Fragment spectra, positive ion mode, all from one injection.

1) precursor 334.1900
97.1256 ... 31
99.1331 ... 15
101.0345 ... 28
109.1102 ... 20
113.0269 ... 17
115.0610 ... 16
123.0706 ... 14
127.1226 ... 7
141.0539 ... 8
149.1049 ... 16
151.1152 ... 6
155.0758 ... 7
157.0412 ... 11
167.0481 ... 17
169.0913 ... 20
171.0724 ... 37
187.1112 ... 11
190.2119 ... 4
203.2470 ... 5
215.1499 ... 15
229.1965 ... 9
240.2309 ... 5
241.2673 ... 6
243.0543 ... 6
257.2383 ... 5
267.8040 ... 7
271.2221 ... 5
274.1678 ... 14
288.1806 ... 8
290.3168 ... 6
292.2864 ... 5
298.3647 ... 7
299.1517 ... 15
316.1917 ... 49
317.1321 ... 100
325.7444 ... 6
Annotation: Fragments with one fitting formula: 127.1226 C7H15N2+, 101.0345 C3H5N2O2+. Formula: undetermined. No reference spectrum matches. Retention 7.2 min.

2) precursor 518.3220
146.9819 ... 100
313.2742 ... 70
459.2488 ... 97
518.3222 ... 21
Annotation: Tentatively the lipid LPC 16:0 (C24H50NO7P, [M+Na]+). Confidence 0.64. Retention 7.3 min.
Peaks: 518.3222 precursor | 459.2488 C21H41NaO7P+ | 313.2742 C19H37O3+ | 146.9819 C2H5NaO4P+

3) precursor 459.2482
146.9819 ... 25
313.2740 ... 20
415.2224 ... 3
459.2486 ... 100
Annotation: Tentatively C=COP(=O)(O)OCC(O)COC(=O)CCCCCCCCCCCCCCC or a related isomer (C21H41O7P, [M+Na]+). Likely class: Glycerophospholipids. Confidence 0.51. Retention 7.5 min.
Peaks: 459.2486 precursor | 415.2224 C19H37NaO6P+ | 313.2740 C19H37O3+ | 146.9819 C2H5NaO4P+
Chance of each structure for C21H41O7P [M+Na]+: C=COP(=O)(O)OCC(O)COC(=O)CCCCCCCCCCCCCCC: 0.25 | CCCCCCCCCCCCCCCC(=O)OCC(O)COP1(=O)OCCO1 (in silico): 0.10 | not listed: 0.65

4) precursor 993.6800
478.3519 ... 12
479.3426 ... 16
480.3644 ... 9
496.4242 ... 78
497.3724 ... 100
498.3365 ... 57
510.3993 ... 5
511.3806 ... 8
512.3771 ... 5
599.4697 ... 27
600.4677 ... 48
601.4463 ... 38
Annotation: Best ion formula, uncertain: C48H101N2O14P2+. The selected precursor is its M+2 isotope peak. Confidence 0.87. Retention 7.6 min.

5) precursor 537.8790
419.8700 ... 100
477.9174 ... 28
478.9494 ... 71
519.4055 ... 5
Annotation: Likely inorganic or metal-containing ion. Confidence 0.80. Retention 7.7 min.

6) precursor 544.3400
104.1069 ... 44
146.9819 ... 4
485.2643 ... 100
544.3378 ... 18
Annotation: Probably LPC 20:4, C28H50NO7P, as [M+H]+. Confidence 0.87. Retention 7.8 min.
Peaks: 544.3378 precursor | 485.2643 C25H42O7P+ | 104.1069 C5H14NO+

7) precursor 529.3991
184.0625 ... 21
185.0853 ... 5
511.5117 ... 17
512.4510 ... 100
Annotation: Best ion formula, uncertain: C32H53N2O4+. This scan alone may not settle the call. Some main peaks are unassigned, so the spectrum may be mixed. Retention 7.9 min.

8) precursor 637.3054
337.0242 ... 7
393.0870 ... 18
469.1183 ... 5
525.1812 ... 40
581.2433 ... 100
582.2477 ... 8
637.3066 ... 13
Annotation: Best ion formula, uncertain: C33H51O8P2+. Confidence 0.58. Retention 7.9 min.
Peaks: 637.3066 precursor | 581.2433 C29H43O8P2+ | 525.1812 C25H35O8P2+ | 469.1183 C21H27O8P2+ | 393.0870 C15H23O8P2+ | 337.0242 C11H15O8P2+
Chance of each structure for C33H50O8P2 [M+H]+: CC(C)(C)c1ccc(OP2(=O)OCC3(CO2)COP(=O)(Oc2ccc(C(C)(C)C)cc2C(C)(C)C)OC3)c(C(C)(C)C)c1: 0.47 | not listed: 0.53

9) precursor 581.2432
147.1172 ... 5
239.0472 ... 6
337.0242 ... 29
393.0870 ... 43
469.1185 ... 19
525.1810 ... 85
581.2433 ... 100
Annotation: Neutral losses: C4H8 to 525.1810. Fragments with one fitting formula: 147.1172 C11H15+. Formula: undetermined. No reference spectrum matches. Retention 8.0 min.

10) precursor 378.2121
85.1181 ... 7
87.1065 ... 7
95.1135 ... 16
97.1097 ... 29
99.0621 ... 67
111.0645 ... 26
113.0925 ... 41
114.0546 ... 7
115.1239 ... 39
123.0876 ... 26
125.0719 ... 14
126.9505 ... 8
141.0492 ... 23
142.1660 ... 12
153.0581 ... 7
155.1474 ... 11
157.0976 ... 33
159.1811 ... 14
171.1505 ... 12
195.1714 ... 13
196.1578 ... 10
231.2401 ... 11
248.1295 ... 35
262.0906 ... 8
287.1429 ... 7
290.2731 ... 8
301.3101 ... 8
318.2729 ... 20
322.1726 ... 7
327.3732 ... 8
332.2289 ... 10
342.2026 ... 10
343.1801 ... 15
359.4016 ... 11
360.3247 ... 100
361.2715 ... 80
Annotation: Best ion formula, uncertain: C17H32NO8+. This scan alone may not settle the call. Retention 8.1 min.

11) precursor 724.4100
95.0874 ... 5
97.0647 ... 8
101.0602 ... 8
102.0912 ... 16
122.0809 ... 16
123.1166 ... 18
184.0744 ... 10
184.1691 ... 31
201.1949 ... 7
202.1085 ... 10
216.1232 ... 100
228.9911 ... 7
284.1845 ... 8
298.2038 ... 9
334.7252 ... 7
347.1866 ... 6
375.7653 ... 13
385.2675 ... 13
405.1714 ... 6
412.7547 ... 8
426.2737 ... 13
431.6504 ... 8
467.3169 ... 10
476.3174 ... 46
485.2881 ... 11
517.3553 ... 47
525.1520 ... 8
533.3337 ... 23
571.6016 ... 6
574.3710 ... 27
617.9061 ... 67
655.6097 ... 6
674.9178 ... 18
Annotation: Fragments with one fitting formula: 123.1166 C9H15+, 122.0809 C4H12NO3+, 102.0912 C5H12NO+, 101.0602 C5H9O2+, 97.0647 C6H9O+. Formula: undetermined. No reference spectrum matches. Retention 8.1 min.

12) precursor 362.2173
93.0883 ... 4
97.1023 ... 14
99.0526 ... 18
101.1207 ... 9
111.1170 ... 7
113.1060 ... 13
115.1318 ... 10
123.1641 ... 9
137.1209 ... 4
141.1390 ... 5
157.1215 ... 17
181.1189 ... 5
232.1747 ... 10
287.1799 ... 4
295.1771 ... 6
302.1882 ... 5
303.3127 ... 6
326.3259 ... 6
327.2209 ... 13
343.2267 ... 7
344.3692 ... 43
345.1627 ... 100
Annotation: Composition C17H32NO7+; not identified further. This scan alone may not settle the call. Retention 8.2 min.

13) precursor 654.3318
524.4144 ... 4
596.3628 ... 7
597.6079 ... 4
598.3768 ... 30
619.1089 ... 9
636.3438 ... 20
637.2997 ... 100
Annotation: Best ion formula, uncertain: C33H54NO8P2+. This scan alone may not settle the call. Retention 8.2 min.

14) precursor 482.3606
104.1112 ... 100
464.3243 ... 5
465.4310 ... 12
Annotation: Composition C24H53NO6P+; not identified further. This scan alone may not settle the call. Retention 8.3 min.

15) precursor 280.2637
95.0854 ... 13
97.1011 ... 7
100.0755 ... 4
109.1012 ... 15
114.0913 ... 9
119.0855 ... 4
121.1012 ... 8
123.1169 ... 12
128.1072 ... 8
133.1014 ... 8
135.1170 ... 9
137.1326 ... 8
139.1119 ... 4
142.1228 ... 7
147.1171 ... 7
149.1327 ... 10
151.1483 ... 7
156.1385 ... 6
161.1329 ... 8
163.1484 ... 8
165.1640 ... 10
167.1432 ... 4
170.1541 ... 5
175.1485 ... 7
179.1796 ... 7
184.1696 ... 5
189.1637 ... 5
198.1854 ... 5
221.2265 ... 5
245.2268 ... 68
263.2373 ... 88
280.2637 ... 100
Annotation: Tentatively the lipid FA 18:2 amide (C18H33NO, [M+H]+). Confidence 0.66. Retention 8.4 min.
Peaks: 280.2637 precursor | 263.2373 C18H31O+ | 245.2268 C18H29+ | 221.2265 C16H29+ | 198.1854 C12H24NO+ | 184.1696 C11H22NO+ | 179.1796 C13H23+ | 170.1541 C10H20NO+ | 167.1432 C11H19O+ | 165.1640 C12H21+ | 163.1484 C12H19+ | 156.1385 C9H18NO+ | 151.1483 C11H19+ | 149.1327 C11H17+ | 147.1171 C11H15+ | 142.1228 C8H16NO+ | 139.1119 C9H15O+ | 137.1326 C10H17+ | 135.1170 C10H15+ | 133.1014 C10H13+ | 128.1072 C7H14NO+ | 123.1169 C9H15+ | 121.1012 C9H13+ | 119.0855 C9H11+ | 114.0913 C6H12NO+ | 109.1012 C8H13+ | 100.0755 C5H10NO+ | 97.1011 C7H13+ | 95.0854 C7H11+

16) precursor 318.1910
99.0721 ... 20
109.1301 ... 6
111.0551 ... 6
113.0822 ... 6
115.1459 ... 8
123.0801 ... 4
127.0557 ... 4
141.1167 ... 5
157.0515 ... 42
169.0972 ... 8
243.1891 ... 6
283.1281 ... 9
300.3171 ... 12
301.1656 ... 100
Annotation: Composition C15H28NO6+; not identified further. This scan alone may not settle the call. Confidence 0.97. Retention 8.5 min.
Peaks: 301.1656 C15H25O6+ | 157.0515 C10H7NO+• | 123.0801 C8H11O+

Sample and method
Sample origin: Homo sapiens
MS platform: LTQ Velos ETD
Run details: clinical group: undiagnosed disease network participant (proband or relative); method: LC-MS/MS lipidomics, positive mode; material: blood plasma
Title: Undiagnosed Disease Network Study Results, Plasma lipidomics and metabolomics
